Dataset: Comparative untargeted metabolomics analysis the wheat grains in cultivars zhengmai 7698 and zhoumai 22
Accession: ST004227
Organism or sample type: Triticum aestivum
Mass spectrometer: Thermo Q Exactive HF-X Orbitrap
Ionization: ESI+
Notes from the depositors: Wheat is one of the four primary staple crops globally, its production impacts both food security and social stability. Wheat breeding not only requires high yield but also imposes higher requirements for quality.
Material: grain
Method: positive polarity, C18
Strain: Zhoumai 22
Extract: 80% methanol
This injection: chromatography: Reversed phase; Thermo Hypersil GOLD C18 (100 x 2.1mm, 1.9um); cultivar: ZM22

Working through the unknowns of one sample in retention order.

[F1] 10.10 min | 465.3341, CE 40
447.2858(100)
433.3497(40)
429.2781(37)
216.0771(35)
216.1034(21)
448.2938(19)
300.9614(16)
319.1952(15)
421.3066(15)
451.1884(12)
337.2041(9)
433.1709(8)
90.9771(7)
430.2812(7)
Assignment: Best ion formula, uncertain: C24H50O6P+. Another ion of the same compound would help confirm this. The spectrum may be mixed.

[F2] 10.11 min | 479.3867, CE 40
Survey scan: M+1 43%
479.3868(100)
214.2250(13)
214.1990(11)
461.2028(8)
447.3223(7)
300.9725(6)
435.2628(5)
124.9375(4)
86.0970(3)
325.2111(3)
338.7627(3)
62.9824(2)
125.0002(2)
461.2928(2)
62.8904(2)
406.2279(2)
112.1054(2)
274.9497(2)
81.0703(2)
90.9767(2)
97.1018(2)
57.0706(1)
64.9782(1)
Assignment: Fragments with one fitting formula: 97.1018 C7H13+, 86.0970 C5H12N+, 81.0703 C6H9+, 57.0706 C4H9+. Often a marker: 86.0970 (leucine or isoleucine immonium); isomers are possible. Formula: undetermined. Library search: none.

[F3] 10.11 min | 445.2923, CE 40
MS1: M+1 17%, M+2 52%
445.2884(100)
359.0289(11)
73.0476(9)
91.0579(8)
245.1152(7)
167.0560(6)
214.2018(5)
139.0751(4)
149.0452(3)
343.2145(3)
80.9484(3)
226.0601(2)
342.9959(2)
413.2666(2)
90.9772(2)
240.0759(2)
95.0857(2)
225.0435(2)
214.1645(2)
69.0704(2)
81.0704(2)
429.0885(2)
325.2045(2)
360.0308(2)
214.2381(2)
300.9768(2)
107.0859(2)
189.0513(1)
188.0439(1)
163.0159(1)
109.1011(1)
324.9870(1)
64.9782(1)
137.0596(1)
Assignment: Reads as siloxane background ion. (p = 0.95)

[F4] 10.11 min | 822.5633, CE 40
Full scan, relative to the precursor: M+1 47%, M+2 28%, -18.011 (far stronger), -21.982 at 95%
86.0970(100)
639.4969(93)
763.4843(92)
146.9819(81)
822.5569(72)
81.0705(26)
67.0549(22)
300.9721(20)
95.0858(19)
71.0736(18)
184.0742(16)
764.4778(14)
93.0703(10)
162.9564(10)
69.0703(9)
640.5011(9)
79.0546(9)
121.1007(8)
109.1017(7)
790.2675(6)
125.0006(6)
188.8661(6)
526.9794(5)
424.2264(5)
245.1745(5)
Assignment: Fragments with one fitting formula: 109.1017 C8H13+, 95.0858 C7H11+, 93.0703 C7H9+, 86.0970 C5H12N+, 81.0705 C6H9+, 79.0546 C6H7+, 69.0703 C5H9+, 67.0549 C5H7+. Formula: undetermined. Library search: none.

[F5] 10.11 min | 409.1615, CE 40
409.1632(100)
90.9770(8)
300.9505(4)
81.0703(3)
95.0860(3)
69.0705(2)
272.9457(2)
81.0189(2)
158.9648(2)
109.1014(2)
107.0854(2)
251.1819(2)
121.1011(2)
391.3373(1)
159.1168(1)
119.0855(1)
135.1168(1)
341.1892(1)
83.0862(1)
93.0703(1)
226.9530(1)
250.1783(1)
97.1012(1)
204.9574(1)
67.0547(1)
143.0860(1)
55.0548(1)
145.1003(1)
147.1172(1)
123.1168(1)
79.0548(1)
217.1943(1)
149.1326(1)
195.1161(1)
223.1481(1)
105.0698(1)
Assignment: Fragments with one fitting formula: 159.1168 C12H15+, 149.1326 C11H17+, 147.1172 C11H15+, 143.0860 C11H11+, 135.1168 C10H15+, 123.1168 C9H15+, 121.1011 C9H13+, 119.0855 C9H11+, 109.1014 C8H13+, 107.0854 C8H11+, 105.0698 C8H9+, 97.1012 C7H13+, 95.0860 C7H11+, 93.0703 C7H9+, 83.0862 C6H11+, 81.0703 C6H9+, 79.0548 C6H7+, 69.0705 C5H9+, 67.0547 C5H7+, 55.0548 C4H7+. Formula: undetermined. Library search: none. The spectrum may be mixed.

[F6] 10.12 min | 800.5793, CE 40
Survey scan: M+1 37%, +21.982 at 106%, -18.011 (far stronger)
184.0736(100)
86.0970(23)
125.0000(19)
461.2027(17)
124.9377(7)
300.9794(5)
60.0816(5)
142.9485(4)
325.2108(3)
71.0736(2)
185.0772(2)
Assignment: Best ion formula, uncertain: C44H83NO9P+. (p = 0.88).
Peak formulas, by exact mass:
  184.0736 C5H15NO4P+
  125.0000 C2H6O4P+
  86.0970 C5H12N+
  60.0816 C3H10N+

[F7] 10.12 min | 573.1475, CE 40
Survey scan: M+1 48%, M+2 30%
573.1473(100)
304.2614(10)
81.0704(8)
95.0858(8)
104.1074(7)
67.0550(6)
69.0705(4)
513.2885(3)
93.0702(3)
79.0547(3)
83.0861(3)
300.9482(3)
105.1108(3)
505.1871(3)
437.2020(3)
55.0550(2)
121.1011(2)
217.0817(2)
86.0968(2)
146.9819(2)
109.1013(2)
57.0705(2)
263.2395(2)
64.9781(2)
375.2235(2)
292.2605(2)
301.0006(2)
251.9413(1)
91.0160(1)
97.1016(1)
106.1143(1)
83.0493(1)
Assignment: Fragments with one fitting formula: 121.1011 C9H13+, 109.1013 C8H13+, 104.1074 C5H14NO+, 97.1016 C7H13+, 95.0858 C7H11+, 93.0702 C7H9+, 86.0968 C5H12N+, 83.0861 C6H11+, 83.0493 C5H7O+, 81.0704 C6H9+, 79.0547 C6H7+, 69.0705 C5H9+, 67.0550 C5H7+, 57.0705 C4H9+, 55.0550 C4H7+. Often a marker: 104.1074 (choline), 86.0968 (leucine or isoleucine immonium); isomers are possible. Formula: undetermined. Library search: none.

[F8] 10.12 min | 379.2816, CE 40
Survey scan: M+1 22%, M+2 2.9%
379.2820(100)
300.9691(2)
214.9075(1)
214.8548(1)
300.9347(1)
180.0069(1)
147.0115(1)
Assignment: Best ion formula, uncertain: C21H40NaO4+. Another ion of the same compound would help confirm this.

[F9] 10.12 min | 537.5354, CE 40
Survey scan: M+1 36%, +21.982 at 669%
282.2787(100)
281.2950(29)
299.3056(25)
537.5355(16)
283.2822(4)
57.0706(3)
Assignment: Ion formula C34H69N2O2+; adduct and structure open.

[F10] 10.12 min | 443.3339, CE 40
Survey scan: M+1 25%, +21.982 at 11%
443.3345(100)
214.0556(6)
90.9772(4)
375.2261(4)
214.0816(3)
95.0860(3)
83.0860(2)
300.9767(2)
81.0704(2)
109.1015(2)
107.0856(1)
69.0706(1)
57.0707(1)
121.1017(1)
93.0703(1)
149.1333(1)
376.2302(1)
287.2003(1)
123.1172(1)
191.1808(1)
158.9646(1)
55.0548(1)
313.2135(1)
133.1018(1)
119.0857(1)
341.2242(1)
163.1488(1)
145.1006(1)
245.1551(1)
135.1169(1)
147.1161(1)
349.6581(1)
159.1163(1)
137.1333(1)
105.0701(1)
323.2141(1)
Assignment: Best ion formula, uncertain: C29H45O3+. What was isolated is the M+2 isotope of that ion.

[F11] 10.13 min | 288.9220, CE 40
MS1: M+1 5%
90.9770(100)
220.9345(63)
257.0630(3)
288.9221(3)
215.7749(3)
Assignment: Reads as inorganic or metal-containing ion. (p = 0.65)

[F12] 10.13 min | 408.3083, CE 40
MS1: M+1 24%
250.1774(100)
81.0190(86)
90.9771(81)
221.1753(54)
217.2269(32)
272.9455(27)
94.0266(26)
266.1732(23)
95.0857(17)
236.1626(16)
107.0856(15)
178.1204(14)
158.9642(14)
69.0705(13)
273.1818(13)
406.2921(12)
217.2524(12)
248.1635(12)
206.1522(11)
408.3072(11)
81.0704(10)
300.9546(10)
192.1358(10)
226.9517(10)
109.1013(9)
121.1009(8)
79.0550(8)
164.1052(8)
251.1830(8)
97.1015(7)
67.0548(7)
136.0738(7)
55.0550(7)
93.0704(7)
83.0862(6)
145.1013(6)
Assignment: Fragments with one fitting formula: 145.1013 C11H13+, 121.1009 C9H13+, 109.1013 C8H13+, 107.0856 C8H11+, 97.1015 C7H13+, 95.0857 C7H11+, 93.0704 C7H9+, 83.0862 C6H11+, 81.0704 C6H9+, 79.0550 C6H7+, 69.0705 C5H9+, 67.0548 C5H7+, 55.0550 C4H7+. Formula: undetermined. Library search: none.

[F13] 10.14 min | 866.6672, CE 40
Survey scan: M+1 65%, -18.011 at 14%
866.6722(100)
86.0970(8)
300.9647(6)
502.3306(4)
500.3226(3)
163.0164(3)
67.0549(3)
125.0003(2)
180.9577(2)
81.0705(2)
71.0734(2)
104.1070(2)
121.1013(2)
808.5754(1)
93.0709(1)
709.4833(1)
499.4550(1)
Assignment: Fragments with one fitting formula: 121.1013 C9H13+, 104.1070 C5H14NO+, 86.0970 C5H12N+, 81.0705 C6H9+, 67.0549 C5H7+. Often a marker: 104.1070 (choline), 86.0970 (leucine or isoleucine immonium); isomers are possible. Formula: undetermined. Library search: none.

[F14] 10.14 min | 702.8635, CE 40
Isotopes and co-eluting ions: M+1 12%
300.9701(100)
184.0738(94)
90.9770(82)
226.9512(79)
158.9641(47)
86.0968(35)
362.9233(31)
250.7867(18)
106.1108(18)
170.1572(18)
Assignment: Probably not a sample metabolite as such: salt cluster ion, C10O10F15Na6+. This scan alone may not settle the call. (p = 0.72)

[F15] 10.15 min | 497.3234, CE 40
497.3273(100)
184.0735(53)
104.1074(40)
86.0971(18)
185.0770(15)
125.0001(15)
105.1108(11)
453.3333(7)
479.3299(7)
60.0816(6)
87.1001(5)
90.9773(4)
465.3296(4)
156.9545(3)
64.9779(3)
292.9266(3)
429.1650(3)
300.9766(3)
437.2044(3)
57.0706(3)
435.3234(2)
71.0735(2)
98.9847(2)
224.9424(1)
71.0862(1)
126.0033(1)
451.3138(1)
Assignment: Fragments with one fitting formula: 104.1074 C5H14NO+, 86.0971 C5H12N+, 60.0816 C3H10N+, 57.0706 C4H9+. Often a marker: 104.1074 (choline); isomers are possible. Formula: undetermined. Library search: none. The spectrum may be mixed.

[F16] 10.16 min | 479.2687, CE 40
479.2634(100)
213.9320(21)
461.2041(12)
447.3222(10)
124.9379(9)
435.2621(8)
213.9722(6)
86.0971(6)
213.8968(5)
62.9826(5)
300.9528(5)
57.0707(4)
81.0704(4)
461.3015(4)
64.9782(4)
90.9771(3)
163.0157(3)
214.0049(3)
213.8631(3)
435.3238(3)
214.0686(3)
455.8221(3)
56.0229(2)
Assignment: Fragments with one fitting formula: 86.0971 C5H12N+, 81.0704 C6H9+, 57.0707 C4H9+. Often a marker: 86.0971 (leucine or isoleucine immonium); isomers are possible. Formula: undetermined. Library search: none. The spectrum may be mixed.
